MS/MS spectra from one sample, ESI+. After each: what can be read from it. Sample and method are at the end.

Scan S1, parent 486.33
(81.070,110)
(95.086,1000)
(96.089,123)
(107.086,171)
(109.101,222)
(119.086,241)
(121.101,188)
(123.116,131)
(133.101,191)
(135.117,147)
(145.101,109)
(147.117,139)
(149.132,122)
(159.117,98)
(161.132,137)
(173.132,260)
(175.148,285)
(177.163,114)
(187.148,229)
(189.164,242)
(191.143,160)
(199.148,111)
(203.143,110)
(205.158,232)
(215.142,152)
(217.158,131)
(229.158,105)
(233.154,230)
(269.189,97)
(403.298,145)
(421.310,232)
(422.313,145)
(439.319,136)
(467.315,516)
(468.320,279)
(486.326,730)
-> Tentative composition C30H45O5+. What was isolated is the M+1 isotope of that ion. Elutes at 294 s.

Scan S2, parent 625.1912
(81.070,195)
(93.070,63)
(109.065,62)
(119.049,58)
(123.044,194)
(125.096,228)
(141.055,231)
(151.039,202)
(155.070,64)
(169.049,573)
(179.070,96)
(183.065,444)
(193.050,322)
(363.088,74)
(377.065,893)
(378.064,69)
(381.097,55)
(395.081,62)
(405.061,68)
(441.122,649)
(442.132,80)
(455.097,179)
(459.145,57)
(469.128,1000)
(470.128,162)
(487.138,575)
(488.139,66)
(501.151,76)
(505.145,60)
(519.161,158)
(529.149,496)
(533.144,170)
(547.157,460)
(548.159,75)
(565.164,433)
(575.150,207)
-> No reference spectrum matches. Formula: undetermined. Small ions: 141.055 C7H9O3+, 109.065 C7H9O+, 93.070 C7H9+, 81.070 C6H9+. Elutes at 297 s.

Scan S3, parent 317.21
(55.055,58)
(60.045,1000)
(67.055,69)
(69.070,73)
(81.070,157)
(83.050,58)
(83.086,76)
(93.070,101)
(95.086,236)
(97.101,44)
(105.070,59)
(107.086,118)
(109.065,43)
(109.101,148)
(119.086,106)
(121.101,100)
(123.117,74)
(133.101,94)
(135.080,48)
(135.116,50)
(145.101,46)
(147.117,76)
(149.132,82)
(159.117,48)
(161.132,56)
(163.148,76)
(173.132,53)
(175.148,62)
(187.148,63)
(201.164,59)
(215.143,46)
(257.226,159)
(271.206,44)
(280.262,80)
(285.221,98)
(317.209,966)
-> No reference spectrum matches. Formula: undetermined. Small ions: 173.132 C13H17+, 163.148 C12H19+, 119.086 C9H11+, 109.101 C8H13+, 107.086 C8H11+, 105.070 C8H9+, 95.086 C7H11+, 93.070 C7H9+, 83.086 C6H11+, 83.050 C5H7O+, 81.070 C6H9+, 69.070 C5H9+, 67.055 C5H7+, 60.045 C2H6NO+, 55.055 C4H7+. Elutes at 284 s.

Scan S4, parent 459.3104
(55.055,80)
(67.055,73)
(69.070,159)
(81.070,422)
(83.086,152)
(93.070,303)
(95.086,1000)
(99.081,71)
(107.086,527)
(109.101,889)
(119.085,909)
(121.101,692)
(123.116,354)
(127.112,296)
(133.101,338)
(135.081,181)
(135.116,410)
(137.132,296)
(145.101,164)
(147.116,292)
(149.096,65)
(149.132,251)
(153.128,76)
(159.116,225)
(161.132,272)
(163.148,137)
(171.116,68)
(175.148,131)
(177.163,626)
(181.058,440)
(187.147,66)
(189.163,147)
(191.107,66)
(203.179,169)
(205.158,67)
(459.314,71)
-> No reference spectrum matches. Formula: undetermined. Small ions: 171.116 C13H15+, 163.148 C12H19+, 153.128 C10H17O+, 137.132 C10H17+, 135.081 C9H11O+, 119.085 C9H11+, 109.101 C8H13+, 107.086 C8H11+, 99.081 C6H11O+, 95.086 C7H11+, 93.070 C7H9+, 83.086 C6H11+, 81.070 C6H9+, 69.070 C5H9+, 67.055 C5H7+, 55.055 C4H7+. Elutes at 297 s.

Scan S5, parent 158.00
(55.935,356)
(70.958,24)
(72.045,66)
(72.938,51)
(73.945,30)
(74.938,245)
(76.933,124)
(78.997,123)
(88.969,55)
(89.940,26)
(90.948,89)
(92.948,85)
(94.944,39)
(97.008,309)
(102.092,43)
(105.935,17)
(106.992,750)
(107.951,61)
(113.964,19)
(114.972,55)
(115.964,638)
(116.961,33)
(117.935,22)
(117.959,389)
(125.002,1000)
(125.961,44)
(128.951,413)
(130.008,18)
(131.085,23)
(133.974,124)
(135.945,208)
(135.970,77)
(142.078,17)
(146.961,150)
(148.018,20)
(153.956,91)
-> Likely inorganic or metal-containing ion. Elutes at 296 s.

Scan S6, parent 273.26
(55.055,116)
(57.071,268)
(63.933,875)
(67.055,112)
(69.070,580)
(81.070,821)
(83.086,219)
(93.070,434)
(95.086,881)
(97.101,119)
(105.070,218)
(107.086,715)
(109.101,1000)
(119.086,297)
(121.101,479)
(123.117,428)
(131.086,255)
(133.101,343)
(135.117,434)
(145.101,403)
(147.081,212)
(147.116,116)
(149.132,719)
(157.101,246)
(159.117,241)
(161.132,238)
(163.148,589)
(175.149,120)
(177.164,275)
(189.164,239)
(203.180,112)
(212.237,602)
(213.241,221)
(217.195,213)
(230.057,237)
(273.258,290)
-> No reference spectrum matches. Formula: undetermined. Small ions: 95.086 C7H11+, 93.070 C7H9+, 83.086 C6H11+, 81.070 C6H9+, 69.070 C5H9+, 67.055 C5H7+, 57.071 C4H9+, 55.055 C4H7+. Elutes at 295 s.

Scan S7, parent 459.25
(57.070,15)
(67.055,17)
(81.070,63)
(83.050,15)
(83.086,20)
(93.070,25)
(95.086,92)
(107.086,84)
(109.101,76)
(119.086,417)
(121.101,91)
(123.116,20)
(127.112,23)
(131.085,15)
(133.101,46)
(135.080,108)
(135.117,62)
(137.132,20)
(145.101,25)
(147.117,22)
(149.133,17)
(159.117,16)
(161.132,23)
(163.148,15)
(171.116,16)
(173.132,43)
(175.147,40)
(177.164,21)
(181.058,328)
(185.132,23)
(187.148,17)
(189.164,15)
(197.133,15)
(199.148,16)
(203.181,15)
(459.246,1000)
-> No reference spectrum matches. Formula: undetermined. Small ions: 173.132 C13H17+, 135.080 C9H11O+, 127.112 C8H15O+, 119.086 C9H11+, 109.101 C8H13+, 107.086 C8H11+, 95.086 C7H11+, 93.070 C7H9+, 81.070 C6H9+. Elutes at 295 s.

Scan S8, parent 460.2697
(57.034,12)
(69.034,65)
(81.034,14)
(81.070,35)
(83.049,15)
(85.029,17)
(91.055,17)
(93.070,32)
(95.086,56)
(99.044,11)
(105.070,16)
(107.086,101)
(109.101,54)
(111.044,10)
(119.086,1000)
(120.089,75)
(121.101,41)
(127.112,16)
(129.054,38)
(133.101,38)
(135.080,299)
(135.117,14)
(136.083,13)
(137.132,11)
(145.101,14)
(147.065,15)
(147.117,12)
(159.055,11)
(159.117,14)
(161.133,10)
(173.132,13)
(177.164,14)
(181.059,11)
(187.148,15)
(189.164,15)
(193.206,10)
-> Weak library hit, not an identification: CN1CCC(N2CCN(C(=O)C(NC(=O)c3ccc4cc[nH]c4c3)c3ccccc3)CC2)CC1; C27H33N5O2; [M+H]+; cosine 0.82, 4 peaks. Formula: undetermined. Small ions: 135.080 C9H11O+, 119.086 C9H11+, 109.101 C8H13+, 107.086 C8H11+, 95.086 C7H11+, 69.034 C4H5O+. Elutes at 294 s.

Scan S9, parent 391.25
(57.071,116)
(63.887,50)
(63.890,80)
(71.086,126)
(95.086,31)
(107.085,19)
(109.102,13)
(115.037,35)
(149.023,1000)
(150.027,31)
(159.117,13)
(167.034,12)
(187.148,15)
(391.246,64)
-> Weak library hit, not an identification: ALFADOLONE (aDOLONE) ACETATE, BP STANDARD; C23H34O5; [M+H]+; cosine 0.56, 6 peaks. Formula: undetermined. Small ions: 71.086 C5H11+, 57.071 C4H9+. Elutes at 297 s.

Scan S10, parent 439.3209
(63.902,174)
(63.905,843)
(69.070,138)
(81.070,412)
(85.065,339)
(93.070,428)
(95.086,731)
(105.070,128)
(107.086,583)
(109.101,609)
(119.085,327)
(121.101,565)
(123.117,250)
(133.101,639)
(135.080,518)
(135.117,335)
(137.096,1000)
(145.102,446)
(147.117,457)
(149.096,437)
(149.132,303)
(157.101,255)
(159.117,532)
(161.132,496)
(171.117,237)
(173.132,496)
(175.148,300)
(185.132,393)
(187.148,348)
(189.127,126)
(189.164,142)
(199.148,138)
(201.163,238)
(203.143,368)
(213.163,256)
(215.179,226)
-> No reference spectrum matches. Formula: undetermined. Small ions: 173.132 C13H17+, 171.117 C13H15+, 157.101 C12H13+, 137.096 C9H13O+, 135.080 C9H11O+, 119.085 C9H11+, 109.101 C8H13+, 107.086 C8H11+, 105.070 C8H9+, 95.086 C7H11+, 93.070 C7H9+, 85.065 C5H9O+, 81.070 C6H9+, 69.070 C5H9+. Elutes at 283 s.

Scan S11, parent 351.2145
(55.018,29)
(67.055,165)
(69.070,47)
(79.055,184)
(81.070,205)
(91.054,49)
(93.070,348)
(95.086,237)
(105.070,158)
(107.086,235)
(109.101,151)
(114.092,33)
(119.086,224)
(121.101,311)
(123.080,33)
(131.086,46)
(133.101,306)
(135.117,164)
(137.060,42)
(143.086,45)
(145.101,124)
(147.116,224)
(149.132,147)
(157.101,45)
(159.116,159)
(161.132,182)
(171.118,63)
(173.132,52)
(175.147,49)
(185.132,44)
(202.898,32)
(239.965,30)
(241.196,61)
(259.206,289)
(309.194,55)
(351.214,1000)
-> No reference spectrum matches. Formula: undetermined. Small ions: 173.132 C13H17+, 157.101 C12H13+, 143.086 C11H11+, 131.086 C10H11+, 119.086 C9H11+, 114.092 C6H12NO+, 109.101 C8H13+, 107.086 C8H11+, 105.070 C8H9+, 95.086 C7H11+, 93.070 C7H9+, 91.054 C7H7+, 81.070 C6H9+, 79.055 C6H7+, 69.070 C5H9+, 67.055 C5H7+, 55.018 C3H3O+. Elutes at 293 s.

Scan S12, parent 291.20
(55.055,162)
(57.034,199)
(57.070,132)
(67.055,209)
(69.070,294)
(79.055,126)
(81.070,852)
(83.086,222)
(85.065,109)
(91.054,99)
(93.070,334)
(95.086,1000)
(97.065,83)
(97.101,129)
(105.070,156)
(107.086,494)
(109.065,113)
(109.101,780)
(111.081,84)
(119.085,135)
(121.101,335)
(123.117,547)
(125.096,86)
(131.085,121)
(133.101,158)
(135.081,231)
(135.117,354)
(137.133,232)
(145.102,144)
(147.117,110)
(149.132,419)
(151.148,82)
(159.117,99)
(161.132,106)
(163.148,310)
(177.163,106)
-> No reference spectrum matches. Formula: undetermined. Small ions: 97.101 C7H13+, 91.054 C7H7+, 85.065 C5H9O+, 83.086 C6H11+, 81.070 C6H9+, 79.055 C6H7+, 69.070 C5H9+, 67.055 C5H7+, 57.070 C4H9+, 57.034 C3H5O+, 55.055 C4H7+. Elutes at 295 s.

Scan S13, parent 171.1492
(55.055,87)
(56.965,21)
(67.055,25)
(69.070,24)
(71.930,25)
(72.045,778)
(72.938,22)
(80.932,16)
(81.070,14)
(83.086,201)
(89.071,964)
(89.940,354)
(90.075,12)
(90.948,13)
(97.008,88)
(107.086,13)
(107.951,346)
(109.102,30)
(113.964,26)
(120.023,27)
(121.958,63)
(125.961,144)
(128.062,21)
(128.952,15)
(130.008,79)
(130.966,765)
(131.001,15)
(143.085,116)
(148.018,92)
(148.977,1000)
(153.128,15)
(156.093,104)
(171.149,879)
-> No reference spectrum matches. Formula: undetermined. Small ions: 89.071 C3H9N2O+, 83.086 C6H11+, 72.045 C3H6NO+, 55.055 C4H7+. Elutes at 289 s.

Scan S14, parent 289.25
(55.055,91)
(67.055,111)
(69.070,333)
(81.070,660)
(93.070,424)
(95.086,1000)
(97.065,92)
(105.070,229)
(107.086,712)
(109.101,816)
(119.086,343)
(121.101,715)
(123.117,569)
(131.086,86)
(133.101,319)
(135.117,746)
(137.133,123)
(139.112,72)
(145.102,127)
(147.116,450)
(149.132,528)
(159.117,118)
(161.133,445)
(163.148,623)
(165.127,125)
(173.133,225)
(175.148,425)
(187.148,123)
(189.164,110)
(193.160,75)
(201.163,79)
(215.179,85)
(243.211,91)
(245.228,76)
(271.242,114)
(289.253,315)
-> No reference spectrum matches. Formula: undetermined. Small ions: 139.112 C9H15O+, 137.133 C10H17+, 109.101 C8H13+, 97.065 C6H9O+, 95.086 C7H11+, 81.070 C6H9+, 69.070 C5H9+, 67.055 C5H7+, 55.055 C4H7+. Elutes at 289 s.

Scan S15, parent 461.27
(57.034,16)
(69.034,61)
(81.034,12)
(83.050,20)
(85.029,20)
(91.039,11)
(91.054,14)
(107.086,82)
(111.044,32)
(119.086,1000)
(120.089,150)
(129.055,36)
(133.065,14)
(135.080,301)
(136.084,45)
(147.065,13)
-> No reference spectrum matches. Formula: undetermined. Small ions: 135.080 C9H11O+, 119.086 C9H11+, 107.086 C8H11+, 69.034 C4H5O+. Elutes at 291 s.

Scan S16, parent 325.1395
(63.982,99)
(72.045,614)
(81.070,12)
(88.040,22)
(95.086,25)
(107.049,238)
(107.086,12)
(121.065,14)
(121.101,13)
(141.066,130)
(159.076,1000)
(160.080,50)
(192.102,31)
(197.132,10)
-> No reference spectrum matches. Formula: undetermined. Small ions: 159.076 C6H11N2O3+, 141.066 C6H9N2O2+, 107.049 C7H7O+, 72.045 C3H6NO+. Elutes at 295 s.

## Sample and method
Organism or sample type: Euphorbiaceae
Instrument: Q-Exactive Plus
Preparation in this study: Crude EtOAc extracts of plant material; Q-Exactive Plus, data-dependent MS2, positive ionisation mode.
Extract: ethyl acetate
Method: Q-Exactive Plus, ddMS2, positive mode
Material: plant crude extract
Setting: New Caledonia
Data set: New Caledonian Euphorbiaceae part1
Accession: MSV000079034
